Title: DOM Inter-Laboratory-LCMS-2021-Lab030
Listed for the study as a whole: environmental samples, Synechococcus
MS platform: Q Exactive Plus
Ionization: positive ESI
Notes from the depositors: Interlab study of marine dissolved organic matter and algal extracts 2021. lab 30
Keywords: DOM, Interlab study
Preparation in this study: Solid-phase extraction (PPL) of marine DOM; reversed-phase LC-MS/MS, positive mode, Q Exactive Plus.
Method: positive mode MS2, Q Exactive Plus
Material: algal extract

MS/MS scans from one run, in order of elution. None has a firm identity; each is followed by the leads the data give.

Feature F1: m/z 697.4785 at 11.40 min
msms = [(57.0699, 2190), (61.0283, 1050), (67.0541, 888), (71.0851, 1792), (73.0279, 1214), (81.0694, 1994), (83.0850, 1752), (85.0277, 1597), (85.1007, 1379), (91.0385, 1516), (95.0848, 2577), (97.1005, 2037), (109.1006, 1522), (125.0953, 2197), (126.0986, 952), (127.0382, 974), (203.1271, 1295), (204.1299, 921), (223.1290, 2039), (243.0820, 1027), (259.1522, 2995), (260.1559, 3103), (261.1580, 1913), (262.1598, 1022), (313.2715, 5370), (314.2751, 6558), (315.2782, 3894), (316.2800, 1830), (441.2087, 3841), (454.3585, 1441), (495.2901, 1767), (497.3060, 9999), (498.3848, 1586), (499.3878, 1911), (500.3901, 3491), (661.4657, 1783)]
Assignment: Small ions: 127.0382 C6H7O3+, 125.0953 C8H13O+, 109.1006 C8H13+, 97.1005 C7H13+, 95.0848 C7H11+, 91.0385 C3H7O3+, 85.1007 C6H13+, 85.0277 C4H5O2+, 83.0850 C6H11+, 81.0694 C6H9+, 73.0279 C3H5O2+, 71.0851 C5H11+, 67.0541 C5H7+, 61.0283 C2H5O2+, 57.0699 C4H9+. No formula scored well. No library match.

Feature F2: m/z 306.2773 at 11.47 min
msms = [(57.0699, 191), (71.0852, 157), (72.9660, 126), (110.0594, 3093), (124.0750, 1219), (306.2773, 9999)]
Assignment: [M+H]+ of C20H35NO; a weak lead is 4-(tetradecylamino)phenol, CCCCCCCCCCCCCCNc1ccc(O)cc1 or something close to it. Class: Organonitrogen compounds. (p = 0.62).
Possible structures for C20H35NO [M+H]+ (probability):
- 0.62 4-(tetradecylamino)phenol, CCCCCCCCCCCCCCNc1ccc(O)cc1
- 0.09 CCCCCCCCCCCCCNc1ccc(OC)cc1
- 0.08 4-(12-methyltridecylamino)phenol, CC(C)CCCCCCCCCCCNc1ccc(O)cc1
- 0.21 not listed
Assigned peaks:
- 57.0699: C4H9+
- 71.0852: C5H11+
- 110.0594: C6H8NO+
- 124.0750: C7H10NO+
- 306.2773: C20H36NO+ (precursor)

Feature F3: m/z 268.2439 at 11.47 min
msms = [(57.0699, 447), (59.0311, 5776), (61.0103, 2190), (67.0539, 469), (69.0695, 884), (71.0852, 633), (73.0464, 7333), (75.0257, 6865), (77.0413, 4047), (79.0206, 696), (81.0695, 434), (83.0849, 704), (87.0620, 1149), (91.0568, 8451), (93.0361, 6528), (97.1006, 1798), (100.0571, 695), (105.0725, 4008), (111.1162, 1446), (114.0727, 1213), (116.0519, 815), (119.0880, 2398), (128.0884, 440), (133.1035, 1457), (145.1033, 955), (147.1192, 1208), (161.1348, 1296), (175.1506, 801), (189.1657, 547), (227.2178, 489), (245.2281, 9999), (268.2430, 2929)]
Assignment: No formula scored well. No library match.

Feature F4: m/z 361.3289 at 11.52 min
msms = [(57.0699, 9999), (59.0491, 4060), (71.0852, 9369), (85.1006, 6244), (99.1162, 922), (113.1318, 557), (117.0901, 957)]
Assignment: [M+H]+ of C21H44O4; a weak lead is 1-[1-(1-dodecoxypropan-2-yloxy)propan-2-yloxy]propan-2-ol, CCCCCCCCCCCCOCC(C)OCC(C)OCC(C)O or something close to it. Class: Organooxygen compounds. (p = 0.53).
Possible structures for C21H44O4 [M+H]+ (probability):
- 0.53 1-[1-(1-dodecoxypropan-2-yloxy)propan-2-yloxy]propan-2-ol, CCCCCCCCCCCCOCC(C)OCC(C)OCC(C)O
- 0.08 2-[2-(2-dodecoxypropoxy)propoxy]propan-1-ol, CCCCCCCCCCCCOC(C)COC(C)COC(C)CO
- 0.39 not listed
Assigned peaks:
- 57.0699: C4H9+
- 59.0491: C3H7O+
- 71.0852: C5H11+
- 85.1006: C6H13+
- 99.1162: C7H15+
- 113.1318: C8H17+
- 117.0901: C6H13O2+

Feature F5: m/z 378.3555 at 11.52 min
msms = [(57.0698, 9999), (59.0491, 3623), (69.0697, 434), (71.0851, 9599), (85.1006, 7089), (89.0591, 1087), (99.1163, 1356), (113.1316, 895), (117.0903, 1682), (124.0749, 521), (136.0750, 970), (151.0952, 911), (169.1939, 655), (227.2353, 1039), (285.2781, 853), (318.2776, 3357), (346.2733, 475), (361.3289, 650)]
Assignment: [M+NH4]+ of C21H44O4; a weak lead is 1-[1-(1-dodecoxypropan-2-yloxy)propan-2-yloxy]propan-2-ol, CCCCCCCCCCCCOCC(C)OCC(C)OCC(C)O or something close to it. (p = 0.68).
Possible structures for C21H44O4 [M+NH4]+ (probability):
- 0.68 1-[1-(1-dodecoxypropan-2-yloxy)propan-2-yloxy]propan-2-ol, CCCCCCCCCCCCOCC(C)OCC(C)OCC(C)O
- 0.08 2-[2-(2-dodecoxypropoxy)propoxy]propan-1-ol, CCCCCCCCCCCCOC(C)COC(C)COC(C)CO
- 0.24 not listed
Assigned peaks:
- 57.0698: C4H9+
- 59.0491: C3H7O+
- 69.0697: C5H9+
- 71.0851: C5H11+
- 85.1006: C6H13+
- 99.1163: C7H15+
- 113.1316: C8H17+
- 117.0903: C6H13O2+
- 151.0952: C6H15O4+
- 169.1939: C12H25+
- 285.2781: C18H37O2+ (loss of C3H11NO2)
- 361.3289: C21H45O4+ (loss of NH3)

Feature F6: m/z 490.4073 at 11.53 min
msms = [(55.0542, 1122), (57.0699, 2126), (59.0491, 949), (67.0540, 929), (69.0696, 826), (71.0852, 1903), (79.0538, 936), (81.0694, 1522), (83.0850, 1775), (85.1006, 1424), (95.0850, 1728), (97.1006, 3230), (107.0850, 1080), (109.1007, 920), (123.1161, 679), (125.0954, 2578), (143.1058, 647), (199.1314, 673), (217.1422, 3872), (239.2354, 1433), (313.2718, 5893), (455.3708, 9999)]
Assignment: Tentative composition C27H56NO6+.
Assigned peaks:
- 55.0542: C4H7+
- 57.0699: C4H9+
- 59.0491: C3H7O+
- 67.0540: C5H7+
- 69.0696: C5H9+
- 71.0852: C5H11+
- 79.0538: C6H7+
- 81.0694: C6H9+
- 83.0850: C6H11+
- 85.1006: C6H13+
- 95.0850: C7H11+
- 97.1006: C7H13+
- 107.0850: C8H11+
- 109.1007: C8H13+
- 123.1161: C9H15+
- 125.0954: C8H13O+
- 143.1058: C8H15O2+
- 199.1314: C11H19O3+
- 217.1422: C11H21O4+
- 239.2354: C16H31O+
- 313.2718: C19H37O3+
- 455.3708: C27H51O5+ (loss of H2O + NH3)

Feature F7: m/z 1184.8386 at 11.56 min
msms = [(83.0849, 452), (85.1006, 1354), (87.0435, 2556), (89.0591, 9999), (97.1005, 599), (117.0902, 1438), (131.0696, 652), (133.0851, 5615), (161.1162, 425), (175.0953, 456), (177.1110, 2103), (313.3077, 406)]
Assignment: Ion C58H122NO22+, likely [M+NH4]+ of C58H118O22; structure open. (p = 0.75).
Possible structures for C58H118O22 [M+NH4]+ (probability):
- 0.21 CCCCCCCCCCCCCCCCOCCOCCOCCOCCOCCOCCOCCOCCOCCOCCOCCOCCOCCOCCOCCOCCOCCOCCOCCOCCOCCO
- 0.79 not listed
Assigned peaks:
- 83.0849: C6H11+
- 85.1006: C6H13+
- 87.0435: C4H7O2+
- 89.0591: C4H9O2+
- 97.1005: C7H13+
- 117.0902: C6H13O2+
- 131.0696: C6H11O3+
- 133.0851: C6H13O3+
- 161.1162: C8H17O3+
- 175.0953: C8H15O4+
- 177.1110: C8H17O4+
- 313.3077: C20H41O2+

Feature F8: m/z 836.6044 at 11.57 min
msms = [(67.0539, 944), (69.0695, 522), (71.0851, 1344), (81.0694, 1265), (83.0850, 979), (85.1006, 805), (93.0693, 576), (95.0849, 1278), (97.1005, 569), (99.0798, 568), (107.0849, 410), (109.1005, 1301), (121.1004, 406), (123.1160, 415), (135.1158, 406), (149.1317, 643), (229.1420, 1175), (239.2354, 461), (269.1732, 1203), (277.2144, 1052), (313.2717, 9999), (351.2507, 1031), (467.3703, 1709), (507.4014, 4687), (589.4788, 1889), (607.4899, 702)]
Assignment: Ion C44H86NO13+, likely [M+NH4]+ of C44H82O13; structure open. (p = 0.88).
Assigned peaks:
- 67.0539: C5H7+
- 69.0695: C5H9+
- 71.0851: C5H11+
- 81.0694: C6H9+
- 83.0850: C6H11+
- 85.1006: C6H13+
- 93.0693: C7H9+
- 95.0849: C7H11+
- 97.1005: C7H13+
- 99.0798: C6H11O+
- 107.0849: C8H11+
- 109.1005: C8H13+
- 121.1004: C9H13+
- 123.1160: C9H15+
- 135.1158: C10H15+
- 149.1317: C11H17+
- 229.1420: C12H21O4+
- 239.2354: C16H31O+
- 269.1732: C15H25O4+
- 277.2144: C18H29O2+
- 313.2717: C19H37O3+
- 351.2507: C21H35O4+
- 467.3703: C28H51O5+

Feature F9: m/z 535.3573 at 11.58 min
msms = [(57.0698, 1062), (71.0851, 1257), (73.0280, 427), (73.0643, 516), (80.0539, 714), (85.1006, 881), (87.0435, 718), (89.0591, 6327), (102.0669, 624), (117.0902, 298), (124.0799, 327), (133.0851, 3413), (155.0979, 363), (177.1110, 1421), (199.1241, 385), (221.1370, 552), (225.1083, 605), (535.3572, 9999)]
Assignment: Tentative composition C29H52NaO7+. (p = 0.75).
Assigned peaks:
- 57.0698: C4H9+
- 71.0851: C5H11+
- 73.0280: C3H5O2+
- 73.0643: C4H9O+
- 85.1006: C6H13+
- 87.0435: C4H7O2+
- 117.0902: C6H13O2+
- 225.1083: C10H18NaO4+
- 535.3572: C29H52NaO7+ (precursor)

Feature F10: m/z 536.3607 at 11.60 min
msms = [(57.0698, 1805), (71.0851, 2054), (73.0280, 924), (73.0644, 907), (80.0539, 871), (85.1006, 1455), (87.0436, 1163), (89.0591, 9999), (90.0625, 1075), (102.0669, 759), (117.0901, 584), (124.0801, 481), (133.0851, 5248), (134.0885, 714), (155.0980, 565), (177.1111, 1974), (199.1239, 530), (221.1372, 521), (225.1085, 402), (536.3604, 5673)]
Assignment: Tentative composition C29H52NaO7+. The selected precursor is its M+1 isotope peak. (p = 0.74)

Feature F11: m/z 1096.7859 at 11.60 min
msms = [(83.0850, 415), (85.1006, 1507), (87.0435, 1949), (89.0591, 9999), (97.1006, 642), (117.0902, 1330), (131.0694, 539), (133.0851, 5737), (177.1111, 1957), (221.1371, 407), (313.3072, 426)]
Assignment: [M+NH4]+ of C54H110O20; a weak lead is CCCCCCCCCCCCCCCCOCCOCCOCCOCCOCCOCCOCCOCCOCCOCCOCCOCCOCCOCCOCCOCCOCCOCCOCCO or something close to it. (p = 0.51).
Possible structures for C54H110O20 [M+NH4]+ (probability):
- 0.36 CCCCCCCCCCCCCCCCOCCOCCOCCOCCOCCOCCOCCOCCOCCOCCOCCOCCOCCOCCOCCOCCOCCOCCOCCO
- 0.64 not listed
Assigned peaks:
- 83.0850: C6H11+
- 85.1006: C6H13+
- 87.0435: C4H7O2+
- 89.0591: C4H9O2+
- 97.1006: C7H13+
- 117.0902: C6H13O2+
- 131.0694: C6H11O3+
- 133.0851: C6H13O3+
- 177.1111: C8H17O4+
- 221.1371: C10H21O5+

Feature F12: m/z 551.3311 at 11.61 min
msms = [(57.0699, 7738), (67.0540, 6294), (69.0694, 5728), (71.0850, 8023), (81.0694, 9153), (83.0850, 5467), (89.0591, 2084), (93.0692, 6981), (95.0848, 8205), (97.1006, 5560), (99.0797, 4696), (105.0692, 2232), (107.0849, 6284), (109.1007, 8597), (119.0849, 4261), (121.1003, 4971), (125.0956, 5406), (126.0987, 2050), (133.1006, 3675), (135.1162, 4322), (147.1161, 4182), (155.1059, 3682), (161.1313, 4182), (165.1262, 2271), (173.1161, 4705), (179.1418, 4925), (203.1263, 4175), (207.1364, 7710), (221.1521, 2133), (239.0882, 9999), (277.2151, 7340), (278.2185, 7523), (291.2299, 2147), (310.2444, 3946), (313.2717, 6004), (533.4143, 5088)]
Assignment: Ion C29H52KO7+, likely [M+K]+ of C29H52O7; structure open. Class: Glycerolipids. This ion alone may not settle the call. (p = 0.82).
Assigned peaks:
- 57.0699: C4H9+
- 67.0540: C5H7+
- 69.0694: C5H9+
- 71.0850: C5H11+
- 81.0694: C6H9+
- 83.0850: C6H11+
- 93.0692: C7H9+
- 95.0848: C7H11+
- 97.1006: C7H13+
- 99.0797: C6H11O+
- 105.0692: C8H9+
- 107.0849: C8H11+
- 109.1007: C8H13+
- 119.0849: C9H11+
- 121.1003: C9H13+
- 125.0956: C8H13O+
- 133.1006: C10H13+
- 135.1162: C10H15+
- 147.1161: C11H15+
- 155.1059: C9H15O2+
- 161.1313: C12H17+
- 165.1262: C11H17O+
- 173.1161: C9H17O3+
- 179.1418: C12H19O+
- 203.1263: C10H19O4+
- 207.1364: C13H19O2+
- 221.1521: C14H21O2+
- 277.2151: C18H29O2+
- 291.2299: C19H31O2+
- 313.2717: C19H37O3+

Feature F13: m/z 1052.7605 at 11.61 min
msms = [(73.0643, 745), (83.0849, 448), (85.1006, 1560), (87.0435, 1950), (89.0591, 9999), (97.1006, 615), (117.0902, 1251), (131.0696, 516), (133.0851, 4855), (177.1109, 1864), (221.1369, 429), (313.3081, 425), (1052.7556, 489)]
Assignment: [M+NH4]+ of C52H106O19; a weak lead is CCCCCCCCCCCCCCCCOCCOCCOCCOCCOCCOCCOCCOCCOCCOCCOCCOCCOCCOCCOCCOCCOCCOCCO or something close to it. Class: Organooxygen compounds. (p = 0.68).
Possible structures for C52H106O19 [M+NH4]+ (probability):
- 0.68 CCCCCCCCCCCCCCCCOCCOCCOCCOCCOCCOCCOCCOCCOCCOCCOCCOCCOCCOCCOCCOCCOCCOCCO
- 0.32 not listed
Assigned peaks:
- 73.0643: C4H9O+
- 83.0849: C6H11+
- 85.1006: C6H13+
- 87.0435: C4H7O2+
- 89.0591: C4H9O2+
- 97.1006: C7H13+
- 117.0902: C6H13O2+
- 131.0696: C6H11O3+
- 133.0851: C6H13O3+
- 177.1109: C8H17O4+
- 221.1369: C10H21O5+
- 313.3081: C20H41O2+
- 1052.7556: C52H110NO19+ (precursor)

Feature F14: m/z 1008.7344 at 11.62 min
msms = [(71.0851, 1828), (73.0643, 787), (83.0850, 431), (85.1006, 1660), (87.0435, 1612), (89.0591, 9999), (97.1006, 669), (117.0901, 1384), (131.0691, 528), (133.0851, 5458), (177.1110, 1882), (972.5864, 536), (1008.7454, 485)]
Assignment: [M+NH4]+ of C50H102O18; a weak lead is CCCCCCCCCCCCCCCCOCCOCCOCCOCCOCCOCCOCCOCCOCCOCCOCCOCCOCCOCCOCCOCCOCCO or something close to it. (p = 0.55).
Possible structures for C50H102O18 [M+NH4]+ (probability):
- 0.55 CCCCCCCCCCCCCCCCOCCOCCOCCOCCOCCOCCOCCOCCOCCOCCOCCOCCOCCOCCOCCOCCOCCO
- 0.45 not listed
Assigned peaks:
- 71.0851: C5H11+
- 73.0643: C4H9O+
- 83.0850: C6H11+
- 85.1006: C6H13+
- 87.0435: C4H7O2+
- 89.0591: C4H9O2+
- 97.1006: C7H13+
- 117.0901: C6H13O2+
- 131.0691: C6H11O3+
- 133.0851: C6H13O3+
- 177.1110: C8H17O4+
- 1008.7454: C50H106NO18+ (precursor)

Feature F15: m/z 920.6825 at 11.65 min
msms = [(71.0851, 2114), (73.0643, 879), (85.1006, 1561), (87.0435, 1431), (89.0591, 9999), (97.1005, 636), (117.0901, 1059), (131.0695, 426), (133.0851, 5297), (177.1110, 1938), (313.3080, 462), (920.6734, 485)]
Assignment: [M+NH4]+ of C46H94O16; a weak lead is CCCCCCCCCCCCCCCCOCCOCCOCCOCCOCCOCCOCCOCCOCCOCCOCCOCCOCCOCCOCCO or something close to it. Class: Organooxygen compounds. (p = 0.51).
Possible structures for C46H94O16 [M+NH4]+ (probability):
- 0.37 CCCCCCCCCCCCCCCCOCCOCCOCCOCCOCCOCCOCCOCCOCCOCCOCCOCCOCCOCCOCCO
- 0.63 not listed
Assigned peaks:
- 71.0851: C5H11+
- 73.0643: C4H9O+
- 85.1006: C6H13+
- 87.0435: C4H7O2+
- 89.0591: C4H9O2+
- 97.1005: C7H13+
- 117.0901: C6H13O2+
- 131.0695: C6H11O3+
- 133.0851: C6H13O3+
- 177.1110: C8H17O4+
- 313.3080: C20H41O2+
- 920.6734: C46H98NO16+ (precursor)

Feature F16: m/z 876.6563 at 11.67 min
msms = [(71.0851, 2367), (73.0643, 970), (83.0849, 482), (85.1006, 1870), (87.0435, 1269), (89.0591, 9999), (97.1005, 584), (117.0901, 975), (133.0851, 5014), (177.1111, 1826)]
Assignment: [M+NH4]+ of C44H90O15; a weak lead is CCCCCCCCCCCCCCCCOCCOCCOCCOCCOCCOCCOCCOCCOCCOCCOCCOCCOCCOCCO or something close to it. Class: Organooxygen compounds. (p = 0.52).
Possible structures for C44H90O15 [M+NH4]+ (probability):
- 0.43 CCCCCCCCCCCCCCCCOCCOCCOCCOCCOCCOCCOCCOCCOCCOCCOCCOCCOCCOCCO
- 0.57 not listed
Assigned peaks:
- 71.0851: C5H11+
- 73.0643: C4H9O+
- 83.0849: C6H11+
- 85.1006: C6H13+
- 87.0435: C4H7O2+
- 89.0591: C4H9O2+
- 97.1005: C7H13+
- 117.0901: C6H13O2+
- 133.0851: C6H13O3+
- 177.1111: C8H17O4+
